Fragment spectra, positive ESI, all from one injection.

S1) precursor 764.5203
55.0546/0.23 C4H7+|57.0703/0.14 C4H9+|67.0545/0.47 C5H7+|69.0701/0.30 C5H9+|79.0543/0.29 C6H7+|81.0693/0.48 C6H9+|83.0849/0.22 C6H11+|86.0952/0.73 C5H12N+|91.0516/0.29|93.0665/0.27|95.0821/0.40|97.0969/0.13|105.0653/0.17|107.0808/0.15|109.0972/0.14|119.0830/0.13|120.9635/0.36|121.0986/0.15|131.0846/0.13 C10H11+|146.9818/0.98|164.0083/0.42|184.0734/0.43|339.2894/0.41 C24H37N+•|559.4720/0.20 C39H61NO+•|581.4539/0.88 C38H61O4+ loss of C5H14NO4P|601.5189/0.12 C42H67NO+•|623.5026/1.00|705.4456/0.20 C40H66O8P+ loss of C3H9N
Assignment: Ion formula probably C43H75NO8P+. Likely class: Glycerophospholipids. A better scan would help confirm this. (p = 0.74). Elutes at 1197 s.

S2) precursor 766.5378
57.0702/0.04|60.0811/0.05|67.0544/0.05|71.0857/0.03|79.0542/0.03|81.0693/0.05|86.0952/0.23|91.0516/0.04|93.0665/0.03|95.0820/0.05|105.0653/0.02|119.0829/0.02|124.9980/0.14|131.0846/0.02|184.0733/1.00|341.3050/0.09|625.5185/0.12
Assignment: Ion formula C43H77NO8P+; adduct and structure open. A better scan would help confirm this. Elutes at 1227 s.

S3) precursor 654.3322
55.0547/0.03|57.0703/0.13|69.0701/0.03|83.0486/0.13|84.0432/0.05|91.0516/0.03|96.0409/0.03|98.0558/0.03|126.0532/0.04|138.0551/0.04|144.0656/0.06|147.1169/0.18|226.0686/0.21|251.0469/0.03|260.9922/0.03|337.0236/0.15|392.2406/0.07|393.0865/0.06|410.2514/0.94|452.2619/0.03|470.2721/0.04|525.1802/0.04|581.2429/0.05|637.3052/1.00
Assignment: Ion formula probably C33H54NO8P2+. This spectrum alone may not be enough to confirm it. Elutes at 1224 s.

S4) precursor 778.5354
55.0546/0.07 C4H7+|56.0499/0.03|57.0702/0.05 C4H9+|67.0544/0.17 C5H7+|69.0701/0.10 C5H9+|71.0731/0.10|79.0543/0.07 C6H7+|81.0693/0.17 C6H9+|83.0849/0.05 C6H11+|86.0952/0.66 C5H12N+|91.0516/0.05|93.0665/0.08|95.0820/0.14|97.0970/0.03|107.0808/0.04|109.0972/0.05|121.0985/0.04|124.9981/0.06|146.9818/1.00|184.0734/0.32|188.0083/0.04|353.3050/0.04|573.4875/0.22 C40H63NO+•|595.3966/0.03|595.4695/0.82 C39H63O4+ loss of C3H15NNaO4P|637.5193/0.04|719.4616/0.17|778.5354/0.07 precursor
Assignment: Ion formula C42H78NNaO8P+; adduct and structure open. Likely class: Glycerophospholipids. (p = 0.97). Elutes at 1208 s.

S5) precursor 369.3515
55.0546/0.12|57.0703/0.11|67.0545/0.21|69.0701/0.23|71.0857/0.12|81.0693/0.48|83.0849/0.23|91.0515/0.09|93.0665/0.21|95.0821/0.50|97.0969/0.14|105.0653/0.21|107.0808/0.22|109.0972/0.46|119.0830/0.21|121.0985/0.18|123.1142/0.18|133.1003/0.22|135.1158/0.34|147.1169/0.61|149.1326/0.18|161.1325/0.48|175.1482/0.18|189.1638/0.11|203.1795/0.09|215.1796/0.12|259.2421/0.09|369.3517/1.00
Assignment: Small ions: 135.1158 C10H15+, 133.1003 C10H13+, 107.0808 C3H11N2O2+, 105.0653 C3H9N2O2+, 83.0849 C6H11+, 81.0693 C6H9+. Elutes at 1201 s.

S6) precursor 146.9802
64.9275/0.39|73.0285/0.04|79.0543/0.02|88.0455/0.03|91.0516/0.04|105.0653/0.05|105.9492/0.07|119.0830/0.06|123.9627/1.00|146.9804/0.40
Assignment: Likely inorganic or metal-containing ion. (p = 0.80). Elutes at 1202 s.

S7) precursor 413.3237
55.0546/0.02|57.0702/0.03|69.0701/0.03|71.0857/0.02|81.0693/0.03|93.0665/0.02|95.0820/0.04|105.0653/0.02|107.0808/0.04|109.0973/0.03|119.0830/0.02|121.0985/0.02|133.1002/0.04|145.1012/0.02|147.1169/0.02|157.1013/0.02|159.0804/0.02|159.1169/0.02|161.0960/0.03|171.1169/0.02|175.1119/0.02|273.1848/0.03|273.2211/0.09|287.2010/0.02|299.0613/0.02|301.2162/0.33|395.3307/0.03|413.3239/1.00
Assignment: Small ions: 133.1002 C10H13+, 107.0808 C3H11N2O2+, 105.0653 C3H9N2O2+, 81.0693 C6H9+. Elutes at 1199 s.

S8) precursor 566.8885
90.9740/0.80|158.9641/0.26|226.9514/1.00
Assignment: Likely inorganic or metal-containing ion. (p = 0.80). Elutes at 1204 s.

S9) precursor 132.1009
60.0811/0.31 C3H10N+ loss of C3H4O2|73.0285/1.00 C3H5O2+ loss of C3H9N|86.0951/0.03|132.1009/0.35 precursor
Assignment: C6H14NO2+; most likely C6H13NO2 as [M+H]+. No structure assigned. (p = 0.77). Elutes at 1232 s.

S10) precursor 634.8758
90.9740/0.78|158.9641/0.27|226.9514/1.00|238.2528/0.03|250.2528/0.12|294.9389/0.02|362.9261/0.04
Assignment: Likely inorganic or metal-containing ion. (p = 0.80). Elutes at 1231 s.

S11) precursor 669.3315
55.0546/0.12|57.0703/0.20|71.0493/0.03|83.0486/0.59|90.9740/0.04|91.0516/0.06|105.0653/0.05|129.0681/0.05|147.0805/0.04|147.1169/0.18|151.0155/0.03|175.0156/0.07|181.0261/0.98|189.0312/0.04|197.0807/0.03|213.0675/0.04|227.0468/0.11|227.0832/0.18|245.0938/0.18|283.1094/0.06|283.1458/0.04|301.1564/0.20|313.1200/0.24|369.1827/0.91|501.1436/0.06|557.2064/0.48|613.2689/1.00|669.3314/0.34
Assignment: Small ions: 105.0653 C3H9N2O2+, 83.0486 C5H7O+. Elutes at 1217 s.

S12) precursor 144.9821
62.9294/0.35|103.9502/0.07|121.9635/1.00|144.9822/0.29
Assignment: Likely inorganic or metal-containing ion. (p = 0.80). Elutes at 1207 s.

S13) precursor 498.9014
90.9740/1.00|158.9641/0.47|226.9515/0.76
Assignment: Reads as salt cluster ion (C7H3O10F6Na6+). (p = 0.96). Elutes at 1218 s.

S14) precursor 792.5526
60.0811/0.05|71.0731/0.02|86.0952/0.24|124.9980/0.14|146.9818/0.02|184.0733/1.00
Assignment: Ion formula C45H79NO8P+; adduct and structure open. This ion alone may not settle the call. Elutes at 1196 s.

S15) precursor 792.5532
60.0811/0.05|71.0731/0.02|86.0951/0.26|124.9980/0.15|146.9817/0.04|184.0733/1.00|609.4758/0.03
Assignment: Ion formula C45H79NO8P+; adduct and structure open. This ion alone may not settle the call. Elutes at 1216 s.

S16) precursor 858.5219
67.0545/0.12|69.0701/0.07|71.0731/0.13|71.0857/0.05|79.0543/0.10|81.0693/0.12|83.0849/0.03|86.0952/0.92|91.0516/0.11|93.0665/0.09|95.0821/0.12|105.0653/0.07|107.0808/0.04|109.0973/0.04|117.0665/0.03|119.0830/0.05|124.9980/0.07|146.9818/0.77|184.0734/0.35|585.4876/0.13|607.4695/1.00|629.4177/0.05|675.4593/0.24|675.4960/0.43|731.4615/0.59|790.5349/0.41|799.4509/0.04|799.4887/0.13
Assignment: Small ions: 105.0653 C3H9N2O2+, 81.0693 C6H9+. Elutes at 1210 s.

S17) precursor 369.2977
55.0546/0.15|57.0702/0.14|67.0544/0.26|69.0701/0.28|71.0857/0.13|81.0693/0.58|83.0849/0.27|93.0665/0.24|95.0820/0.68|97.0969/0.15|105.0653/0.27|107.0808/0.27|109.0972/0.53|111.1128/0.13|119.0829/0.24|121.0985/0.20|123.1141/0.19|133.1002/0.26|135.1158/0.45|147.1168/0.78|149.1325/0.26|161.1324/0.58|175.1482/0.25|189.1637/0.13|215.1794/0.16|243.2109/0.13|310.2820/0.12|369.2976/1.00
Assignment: Small ions: 135.1158 C10H15+, 133.1002 C10H13+, 107.0808 C3H11N2O2+, 105.0653 C3H9N2O2+, 83.0849 C6H11+, 81.0693 C6H9+. Elutes at 1203 s.

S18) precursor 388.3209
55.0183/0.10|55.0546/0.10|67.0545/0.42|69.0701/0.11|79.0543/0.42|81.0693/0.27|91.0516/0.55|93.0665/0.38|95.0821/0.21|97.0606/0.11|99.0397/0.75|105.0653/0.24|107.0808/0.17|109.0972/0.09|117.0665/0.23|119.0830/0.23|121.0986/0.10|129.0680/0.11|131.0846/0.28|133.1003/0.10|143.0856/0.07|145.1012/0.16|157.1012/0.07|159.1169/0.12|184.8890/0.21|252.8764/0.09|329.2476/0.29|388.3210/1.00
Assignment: Small ions: 133.1003 C10H13+, 131.0846 C10H11+, 107.0808 C3H11N2O2+, 105.0653 C3H9N2O2+, 81.0693 C6H9+. Elutes at 1207 s.

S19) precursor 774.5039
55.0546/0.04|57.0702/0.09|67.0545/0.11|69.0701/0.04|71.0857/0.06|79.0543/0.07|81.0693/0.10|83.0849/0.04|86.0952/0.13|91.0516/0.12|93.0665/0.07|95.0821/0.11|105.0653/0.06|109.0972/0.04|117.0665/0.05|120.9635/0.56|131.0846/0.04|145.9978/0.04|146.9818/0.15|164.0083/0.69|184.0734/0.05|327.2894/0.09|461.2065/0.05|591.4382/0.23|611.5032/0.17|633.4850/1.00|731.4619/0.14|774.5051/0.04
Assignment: Ion formula probably C42H74NNaO8P+. Elutes at 1213 s.

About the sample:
Organism or sample type: Caenorhabditis elegans
Mass spectrometer: Q Exactive HF
Preparation in this study: Methanol extraction of lyophilized worm pellets or spent medium; Vanquish UHPLC, Hypersil GOLD C18, water-acetonitrile with 0.1% formic acid; Q Exactive HF, positive mode, MS2 acquisition.
Study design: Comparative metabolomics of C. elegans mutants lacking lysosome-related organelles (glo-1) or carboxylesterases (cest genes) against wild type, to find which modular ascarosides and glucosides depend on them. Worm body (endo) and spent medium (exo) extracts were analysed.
Material: worm body (endo-metabolome)
Method: positive ion mode
Genotype: cest-33 mutant
Project: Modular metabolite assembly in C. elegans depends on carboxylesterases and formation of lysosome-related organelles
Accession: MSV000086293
